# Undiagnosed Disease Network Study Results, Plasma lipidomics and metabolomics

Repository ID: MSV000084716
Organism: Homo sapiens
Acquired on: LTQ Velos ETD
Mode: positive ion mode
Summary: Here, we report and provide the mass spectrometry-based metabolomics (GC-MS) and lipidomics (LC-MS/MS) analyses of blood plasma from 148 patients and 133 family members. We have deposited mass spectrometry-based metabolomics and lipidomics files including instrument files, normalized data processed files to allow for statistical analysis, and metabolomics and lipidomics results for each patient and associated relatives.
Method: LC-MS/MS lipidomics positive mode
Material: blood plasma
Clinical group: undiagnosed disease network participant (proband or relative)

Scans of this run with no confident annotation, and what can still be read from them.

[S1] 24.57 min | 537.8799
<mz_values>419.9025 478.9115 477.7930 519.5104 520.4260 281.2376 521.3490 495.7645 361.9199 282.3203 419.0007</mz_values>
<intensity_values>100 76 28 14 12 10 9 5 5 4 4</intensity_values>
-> Reads as inorganic or metal-containing ion. Confidence 0.65.

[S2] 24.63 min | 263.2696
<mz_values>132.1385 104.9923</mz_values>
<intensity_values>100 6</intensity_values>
<annotation>"C7H18NO+" ""</annotation>
-> Ion formula probably C14H35N2O2+. Confidence 0.74.

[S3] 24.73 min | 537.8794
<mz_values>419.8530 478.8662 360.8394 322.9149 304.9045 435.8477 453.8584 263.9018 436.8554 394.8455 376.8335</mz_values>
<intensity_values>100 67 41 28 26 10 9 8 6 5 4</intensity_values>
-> Reads as inorganic or metal-containing ion. Confidence 0.80.

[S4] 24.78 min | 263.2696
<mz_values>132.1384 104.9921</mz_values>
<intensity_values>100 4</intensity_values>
<annotation>"C7H18NO+" ""</annotation>
-> Ion formula probably C14H35N2O2+. Confidence 0.74.

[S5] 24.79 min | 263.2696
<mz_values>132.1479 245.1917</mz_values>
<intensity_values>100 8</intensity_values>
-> Ion formula probably C14H35N2O2+. This scan alone may not settle the call. Some main peaks are unassigned, so the spectrum may be mixed.

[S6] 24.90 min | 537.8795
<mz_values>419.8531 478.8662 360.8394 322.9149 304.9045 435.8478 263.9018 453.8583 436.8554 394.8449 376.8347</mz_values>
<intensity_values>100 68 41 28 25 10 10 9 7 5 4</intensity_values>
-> Reads as inorganic or metal-containing ion. Confidence 0.80.

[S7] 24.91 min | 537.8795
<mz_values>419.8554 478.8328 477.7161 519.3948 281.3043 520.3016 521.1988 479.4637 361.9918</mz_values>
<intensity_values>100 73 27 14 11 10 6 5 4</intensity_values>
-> Reads as inorganic or metal-containing ion. This scan alone may not settle the call. Confidence 0.78.

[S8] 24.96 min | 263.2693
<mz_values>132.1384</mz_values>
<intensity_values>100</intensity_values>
<annotation>"C7H18NO+"</annotation>
-> Ion formula probably C14H35N2O2+. Confidence 0.74.

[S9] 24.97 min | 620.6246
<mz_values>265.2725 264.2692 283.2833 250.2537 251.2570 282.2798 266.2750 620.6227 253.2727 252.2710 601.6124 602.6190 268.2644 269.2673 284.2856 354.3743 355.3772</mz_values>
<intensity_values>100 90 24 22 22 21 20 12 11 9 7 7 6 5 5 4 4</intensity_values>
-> Ion formula probably C41H80NO2+. What was isolated is the M+2 isotope of that ion.

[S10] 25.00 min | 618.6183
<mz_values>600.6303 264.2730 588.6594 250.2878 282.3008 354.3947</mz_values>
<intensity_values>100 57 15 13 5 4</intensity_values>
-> The ion is C41H80NO2+. This scan alone may not settle the call. Some main peaks are unassigned, so the spectrum may be mixed.

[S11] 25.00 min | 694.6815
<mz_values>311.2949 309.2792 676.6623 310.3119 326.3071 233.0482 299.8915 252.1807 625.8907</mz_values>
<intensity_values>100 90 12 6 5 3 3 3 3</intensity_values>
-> Tentative formulas, best first: C43H88N3O3+ (58% of fragment height). If right, neutral C43H87N3O3, [M+H]+. Under C43H88N3O3+: fragment formulas: 311.2949 C20H39O2+, 310.3119 C20H40NO+, 309.2792 C20H37O2+. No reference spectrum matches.

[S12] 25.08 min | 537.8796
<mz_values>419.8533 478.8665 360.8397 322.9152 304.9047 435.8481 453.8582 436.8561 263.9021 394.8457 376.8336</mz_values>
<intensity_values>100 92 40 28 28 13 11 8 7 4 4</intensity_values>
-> Reads as inorganic or metal-containing ion. Confidence 0.80.

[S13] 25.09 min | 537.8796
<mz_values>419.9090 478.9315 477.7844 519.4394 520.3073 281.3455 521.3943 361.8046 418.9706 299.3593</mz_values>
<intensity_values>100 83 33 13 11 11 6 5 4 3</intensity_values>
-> Reads as inorganic or metal-containing ion. Confidence 0.80.

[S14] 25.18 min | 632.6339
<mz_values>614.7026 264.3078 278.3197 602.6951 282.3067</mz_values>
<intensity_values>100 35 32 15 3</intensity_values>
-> Ion formula probably C42H82NO2+. This scan alone may not settle the call. Some main peaks are unassigned, so the spectrum may be mixed.

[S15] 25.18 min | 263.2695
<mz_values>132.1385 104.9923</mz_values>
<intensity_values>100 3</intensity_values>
<annotation>"C7H18NO+" ""</annotation>
-> Ion formula probably C14H35N2O2+. Confidence 0.74.

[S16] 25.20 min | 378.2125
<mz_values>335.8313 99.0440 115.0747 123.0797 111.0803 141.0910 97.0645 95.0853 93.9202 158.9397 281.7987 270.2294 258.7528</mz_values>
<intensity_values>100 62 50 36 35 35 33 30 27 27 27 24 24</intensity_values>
<annotation>"" "C5H7O2+" "C6H11O2+" "C8H11O+" "C7H11O+" "C8H13O2+" "C6H9O+" "C7H11+" "" "" "" "" ""</annotation>
-> Ion formula probably C17H32NO8+. This scan alone may not settle the call. Confidence 0.69.

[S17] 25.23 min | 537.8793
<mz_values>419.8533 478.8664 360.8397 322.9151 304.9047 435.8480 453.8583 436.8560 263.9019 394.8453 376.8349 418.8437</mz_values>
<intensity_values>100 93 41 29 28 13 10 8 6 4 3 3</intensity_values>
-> Reads as inorganic or metal-containing ion. Confidence 0.80.

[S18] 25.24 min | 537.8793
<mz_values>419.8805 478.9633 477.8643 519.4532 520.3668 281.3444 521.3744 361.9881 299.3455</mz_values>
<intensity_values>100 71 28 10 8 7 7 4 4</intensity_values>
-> Reads as inorganic or metal-containing ion. Confidence 0.65.

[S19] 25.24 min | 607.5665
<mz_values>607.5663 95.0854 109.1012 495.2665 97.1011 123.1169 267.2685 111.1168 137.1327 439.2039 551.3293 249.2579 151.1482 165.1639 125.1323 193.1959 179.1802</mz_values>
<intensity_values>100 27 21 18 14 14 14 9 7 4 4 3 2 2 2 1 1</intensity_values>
<annotation>"C39H75O4+ (precursor)" "C7H11+" "C8H13+" "" "C7H13+" "C9H15+" "C18H35O+" "C8H15+" "C10H17+" "" "" "C18H33+" "C11H19+" "C12H21+" "C9H17+" "C14H25+" ""</annotation>
-> Likely formula C39H76O5 ([M+H-H2O]+, ion C39H75O4+). Confidence 0.76.

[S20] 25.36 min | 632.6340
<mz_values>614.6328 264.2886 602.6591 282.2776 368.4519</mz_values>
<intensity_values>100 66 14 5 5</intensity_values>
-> Reads as inorganic or metal-containing ion. Confidence 0.80.

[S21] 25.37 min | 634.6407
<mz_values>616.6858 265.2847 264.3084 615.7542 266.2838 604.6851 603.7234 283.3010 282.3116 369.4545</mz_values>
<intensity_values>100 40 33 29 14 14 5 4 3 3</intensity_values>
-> Ion formula probably C42H82NO2+. What was isolated is the M+2 isotope of that ion.

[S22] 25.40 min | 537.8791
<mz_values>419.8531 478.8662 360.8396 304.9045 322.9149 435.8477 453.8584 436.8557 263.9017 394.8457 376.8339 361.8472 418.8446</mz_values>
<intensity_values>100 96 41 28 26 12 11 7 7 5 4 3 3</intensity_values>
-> Reads as inorganic or metal-containing ion. Confidence 0.80.
